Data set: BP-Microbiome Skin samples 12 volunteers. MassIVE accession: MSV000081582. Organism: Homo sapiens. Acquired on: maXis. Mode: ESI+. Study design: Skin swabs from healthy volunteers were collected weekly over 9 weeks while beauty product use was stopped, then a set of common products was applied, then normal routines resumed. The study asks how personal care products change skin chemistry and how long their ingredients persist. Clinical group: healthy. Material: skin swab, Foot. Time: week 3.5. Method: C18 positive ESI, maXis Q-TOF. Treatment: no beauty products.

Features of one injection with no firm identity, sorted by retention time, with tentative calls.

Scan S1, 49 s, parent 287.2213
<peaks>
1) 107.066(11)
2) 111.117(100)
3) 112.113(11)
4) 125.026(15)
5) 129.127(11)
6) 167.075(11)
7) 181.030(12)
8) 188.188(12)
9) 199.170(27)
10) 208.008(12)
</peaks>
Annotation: Tentative composition C16H31O4+. (p = 0.85).
Candidates for C16H30O4 [M+H]+, with the chance of each: 2,2,4-Trimethyl-1,3-pentadienol diisobutyrate, CC(C)C(=O)OCC(C)(C)C(OC(=O)C(C)C)C(C)C (0.24) | 2,4,4-trimethylpentane-1,3-diyl bis(2-methylpropanoate), CC(C)C(=O)OCC(C)C(OC(=O)C(C)C)C(C)(C)C (0.12) | something else (0.64)
Fragment ions: m/z 199.170 C12H23O2+ loss of C4H8O2 | m/z 129.127 C8H17O+ | m/z 111.117 C8H15+

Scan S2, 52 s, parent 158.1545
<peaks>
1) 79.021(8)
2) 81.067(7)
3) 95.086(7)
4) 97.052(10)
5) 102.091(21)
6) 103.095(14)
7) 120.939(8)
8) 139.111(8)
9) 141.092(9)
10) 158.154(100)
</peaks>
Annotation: Precursor loses C4H8 to 102.091. No formula scored well. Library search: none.

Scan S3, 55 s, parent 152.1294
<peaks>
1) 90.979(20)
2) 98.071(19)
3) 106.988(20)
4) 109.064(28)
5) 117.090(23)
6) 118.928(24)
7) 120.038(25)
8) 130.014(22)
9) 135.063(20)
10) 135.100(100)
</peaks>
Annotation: Tentative composition C6H18NO3+. A better scan would help confirm this. Much of the strong signal is not assigned to this ion.

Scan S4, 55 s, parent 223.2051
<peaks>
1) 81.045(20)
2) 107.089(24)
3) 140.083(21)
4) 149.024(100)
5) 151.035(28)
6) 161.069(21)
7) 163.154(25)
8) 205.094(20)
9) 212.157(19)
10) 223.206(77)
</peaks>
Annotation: Tentative composition C15H27O+. A better scan would help confirm this. Much of the strong signal is not assigned to this ion.

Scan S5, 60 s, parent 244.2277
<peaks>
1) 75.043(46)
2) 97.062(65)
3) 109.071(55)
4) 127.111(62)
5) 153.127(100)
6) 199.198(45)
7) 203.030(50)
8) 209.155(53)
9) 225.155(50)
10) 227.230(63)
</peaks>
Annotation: Tentative composition C14H30NO2+. Much of the strong signal is not assigned to this ion.

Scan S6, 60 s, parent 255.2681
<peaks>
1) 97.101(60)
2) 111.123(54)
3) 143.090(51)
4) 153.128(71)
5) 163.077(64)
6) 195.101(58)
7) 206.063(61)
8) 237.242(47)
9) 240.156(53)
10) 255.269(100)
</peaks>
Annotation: Fragments with one fitting formula: 97.101 C7H13+. No formula scored well. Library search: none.

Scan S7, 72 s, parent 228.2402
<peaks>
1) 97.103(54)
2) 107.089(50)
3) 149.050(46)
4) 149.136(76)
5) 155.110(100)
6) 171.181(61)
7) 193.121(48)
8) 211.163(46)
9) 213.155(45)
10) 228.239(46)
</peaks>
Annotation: No formula scored well. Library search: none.

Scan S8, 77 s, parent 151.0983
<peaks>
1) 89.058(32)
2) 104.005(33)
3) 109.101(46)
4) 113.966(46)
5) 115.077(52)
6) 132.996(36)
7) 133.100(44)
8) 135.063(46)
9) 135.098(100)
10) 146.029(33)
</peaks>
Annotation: Precursor loses 2 H2O to 115.077. No formula scored well. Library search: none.

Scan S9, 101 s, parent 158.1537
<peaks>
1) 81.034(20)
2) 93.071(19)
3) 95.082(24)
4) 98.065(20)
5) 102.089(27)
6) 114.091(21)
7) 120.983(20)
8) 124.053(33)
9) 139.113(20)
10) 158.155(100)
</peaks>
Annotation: No formula scored well. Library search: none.

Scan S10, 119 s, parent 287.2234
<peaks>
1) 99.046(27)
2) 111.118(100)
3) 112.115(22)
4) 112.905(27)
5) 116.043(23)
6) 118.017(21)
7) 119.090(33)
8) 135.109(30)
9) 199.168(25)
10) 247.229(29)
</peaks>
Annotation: Tentative composition C16H31O4+. A better scan would help confirm this. Much of the strong signal is not assigned to this ion.

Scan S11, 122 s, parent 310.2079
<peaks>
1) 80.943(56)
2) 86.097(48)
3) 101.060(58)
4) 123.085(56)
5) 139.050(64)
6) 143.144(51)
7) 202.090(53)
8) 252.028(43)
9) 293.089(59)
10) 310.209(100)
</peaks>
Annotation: Fragments with one fitting formula: 143.144 C9H19O+, 86.097 C5H12N+. Possible markers: 86.097 (leucine or isoleucine immonium). No formula scored well. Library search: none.

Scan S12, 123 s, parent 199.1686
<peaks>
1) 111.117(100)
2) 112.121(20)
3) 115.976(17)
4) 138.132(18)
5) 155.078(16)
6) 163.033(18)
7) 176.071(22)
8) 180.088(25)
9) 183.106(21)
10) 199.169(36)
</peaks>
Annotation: Tentative composition C12H23O2+. Much of the strong signal is not assigned to this ion.

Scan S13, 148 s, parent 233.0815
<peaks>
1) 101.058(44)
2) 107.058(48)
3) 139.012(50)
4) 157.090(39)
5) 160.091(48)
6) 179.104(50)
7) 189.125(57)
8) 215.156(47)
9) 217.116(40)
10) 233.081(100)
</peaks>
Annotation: No formula scored well. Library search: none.

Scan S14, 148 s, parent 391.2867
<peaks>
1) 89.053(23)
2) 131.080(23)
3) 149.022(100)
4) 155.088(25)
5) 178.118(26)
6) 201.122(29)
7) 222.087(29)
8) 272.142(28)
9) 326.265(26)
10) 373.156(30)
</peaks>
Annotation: Fragments with one fitting formula: 131.080 C5H11N2O2+. No formula scored well. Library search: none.

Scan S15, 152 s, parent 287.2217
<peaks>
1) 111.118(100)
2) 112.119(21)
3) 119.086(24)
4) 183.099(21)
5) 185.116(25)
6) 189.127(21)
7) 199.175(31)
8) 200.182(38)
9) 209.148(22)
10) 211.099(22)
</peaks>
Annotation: Tentative composition C16H31O4+. Much of the strong signal is not assigned to this ion.
